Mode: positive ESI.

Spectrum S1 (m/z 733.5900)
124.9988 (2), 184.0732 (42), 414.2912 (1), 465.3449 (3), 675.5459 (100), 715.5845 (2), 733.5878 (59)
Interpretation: Best ion formula, uncertain: C40H82N2O7P+. This scan alone may not settle the call. Confidence 0.73. It comes off at 321 s.
Fragment ions: m/z 184.0732 C5H15NO4P+; m/z 675.5459 C37H76N2O6P+; m/z 733.5878 C40H82N2O7P+ (precursor)

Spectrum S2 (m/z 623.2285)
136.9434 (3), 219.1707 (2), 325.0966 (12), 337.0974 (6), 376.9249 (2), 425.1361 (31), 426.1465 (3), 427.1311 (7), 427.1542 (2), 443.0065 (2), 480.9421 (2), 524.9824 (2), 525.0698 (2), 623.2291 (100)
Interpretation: Formula candidates: C23H40N2NaO16+ (score 0.11, explains 60%). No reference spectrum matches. It comes off at 31 s.

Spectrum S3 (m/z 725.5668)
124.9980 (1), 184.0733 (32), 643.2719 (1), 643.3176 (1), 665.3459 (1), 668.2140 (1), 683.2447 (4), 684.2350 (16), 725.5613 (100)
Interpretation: C41H78N2O6P+; most likely C41H77N2O6P as [M+H]+. No structure assigned. Confidence 0.85. It comes off at 306 s.
Fragment ions: m/z 184.0733 C5H15NO4P+; m/z 725.5613 C41H78N2O6P+ (precursor)

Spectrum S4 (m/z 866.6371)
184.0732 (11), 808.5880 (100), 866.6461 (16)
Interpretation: Best ion formula, uncertain: C42H92NO16+. This ion alone may not settle the call. Much of the strong signal is not assigned to this ion. It comes off at 406 s.

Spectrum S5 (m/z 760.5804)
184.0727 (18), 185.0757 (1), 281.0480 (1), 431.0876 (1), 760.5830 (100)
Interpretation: C42H83NO8P+; most likely C42H83NO8P as [M]+. No structure assigned. Confidence 0.78. It comes off at 1038 s.
Fragment ions: m/z 184.0727 C5H15NO4P+; m/z 760.5830 C42H83NO8P+ (precursor)

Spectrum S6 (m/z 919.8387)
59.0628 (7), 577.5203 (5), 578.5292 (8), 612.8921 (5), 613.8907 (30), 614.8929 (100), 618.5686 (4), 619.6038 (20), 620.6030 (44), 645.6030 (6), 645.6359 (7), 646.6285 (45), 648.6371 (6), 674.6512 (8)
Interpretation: Best ion formula, uncertain: C57H111N2O6+. This ion alone may not settle the call. It comes off at 688 s.

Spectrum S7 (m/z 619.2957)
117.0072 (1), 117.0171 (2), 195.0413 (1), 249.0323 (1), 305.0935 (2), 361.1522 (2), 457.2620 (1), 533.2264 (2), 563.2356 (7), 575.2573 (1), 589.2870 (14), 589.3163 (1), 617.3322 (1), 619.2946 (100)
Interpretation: Precursor loses CH2O to 589.2870, C4H8 to 563.2356. Formula: undetermined. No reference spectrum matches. It comes off at 264 s.

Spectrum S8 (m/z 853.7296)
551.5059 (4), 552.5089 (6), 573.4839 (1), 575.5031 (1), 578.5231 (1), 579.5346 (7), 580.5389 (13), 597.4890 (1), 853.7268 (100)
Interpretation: Best ion formula, uncertain: C53H98NaO6+. This ion alone may not settle the call. Confidence 0.79. It comes off at 735 s.
Fragment ions: m/z 573.4839 C35H66NaO4+; m/z 597.4890 C37H66NaO4+; m/z 853.7268 C53H98NaO6+ (precursor)

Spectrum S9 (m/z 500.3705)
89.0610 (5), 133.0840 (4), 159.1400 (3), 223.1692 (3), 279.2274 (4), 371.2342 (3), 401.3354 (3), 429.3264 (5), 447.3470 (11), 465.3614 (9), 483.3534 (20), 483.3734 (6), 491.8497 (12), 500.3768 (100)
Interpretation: Fragments with one fitting formula: 89.0610 C4H9O2+. Possible markers: 89.0610 (polyethylene glycol unit). Formula: undetermined. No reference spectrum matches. It comes off at 44 s.

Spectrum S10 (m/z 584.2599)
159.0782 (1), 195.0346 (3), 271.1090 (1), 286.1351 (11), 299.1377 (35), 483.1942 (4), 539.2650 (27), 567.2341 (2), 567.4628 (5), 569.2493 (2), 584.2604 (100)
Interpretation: Formula: undetermined. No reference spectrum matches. It comes off at 186 s.

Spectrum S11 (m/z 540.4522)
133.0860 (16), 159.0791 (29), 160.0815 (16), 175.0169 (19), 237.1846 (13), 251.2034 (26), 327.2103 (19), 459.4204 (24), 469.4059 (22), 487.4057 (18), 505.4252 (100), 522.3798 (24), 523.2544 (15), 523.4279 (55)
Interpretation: Precursor loses NH3 to 523.4279. Formula: undetermined. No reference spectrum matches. It comes off at 181 s.

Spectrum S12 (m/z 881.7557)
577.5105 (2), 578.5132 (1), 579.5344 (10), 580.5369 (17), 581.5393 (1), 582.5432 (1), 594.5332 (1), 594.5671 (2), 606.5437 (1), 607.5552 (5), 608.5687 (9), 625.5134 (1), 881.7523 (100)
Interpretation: Best ion formula, uncertain: C55H102NaO6+. This ion alone may not settle the call. It comes off at 691 s.

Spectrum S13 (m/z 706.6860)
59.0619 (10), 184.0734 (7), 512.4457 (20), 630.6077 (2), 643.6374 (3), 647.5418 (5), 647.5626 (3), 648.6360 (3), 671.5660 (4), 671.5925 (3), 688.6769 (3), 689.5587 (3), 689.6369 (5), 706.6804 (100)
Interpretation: Precursor loses H2O to 688.6769. Formula: undetermined. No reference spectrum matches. It comes off at 505 s.

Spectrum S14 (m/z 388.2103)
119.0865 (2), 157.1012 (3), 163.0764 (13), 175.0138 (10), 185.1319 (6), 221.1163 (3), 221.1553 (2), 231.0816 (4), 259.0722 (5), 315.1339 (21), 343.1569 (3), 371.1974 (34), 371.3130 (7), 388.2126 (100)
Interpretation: Precursor loses C8H13NO5 to 185.1319. Fragments with one fitting formula: 157.1012 C12H13+, 119.0865 C9H11+. Formula: undetermined. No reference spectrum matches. It comes off at 58 s.

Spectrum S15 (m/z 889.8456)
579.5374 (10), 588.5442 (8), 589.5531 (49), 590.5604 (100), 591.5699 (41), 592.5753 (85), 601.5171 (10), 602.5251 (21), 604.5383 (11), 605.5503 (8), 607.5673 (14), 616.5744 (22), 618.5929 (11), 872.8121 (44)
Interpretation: Best ion formula, uncertain: C57H110NO5+. What was isolated is the M+1 isotope of that ion. It comes off at 664 s.

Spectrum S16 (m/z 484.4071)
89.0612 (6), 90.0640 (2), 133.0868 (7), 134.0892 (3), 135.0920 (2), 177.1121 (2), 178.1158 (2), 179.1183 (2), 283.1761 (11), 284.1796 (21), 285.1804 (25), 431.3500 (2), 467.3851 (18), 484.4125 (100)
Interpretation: Fragments with one fitting formula: 135.0920 C8H11N2+, 133.0868 C6H13O3+. Possible markers: 133.0868 (polyethylene glycol unit). Formula: undetermined. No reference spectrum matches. It comes off at 130 s.

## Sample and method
Sample origin: Homo sapiens
Treatment: before aromatase inhibitor therapy
Clinical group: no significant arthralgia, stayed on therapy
Method: positive mode
Time: baseline
Material: serum
Study: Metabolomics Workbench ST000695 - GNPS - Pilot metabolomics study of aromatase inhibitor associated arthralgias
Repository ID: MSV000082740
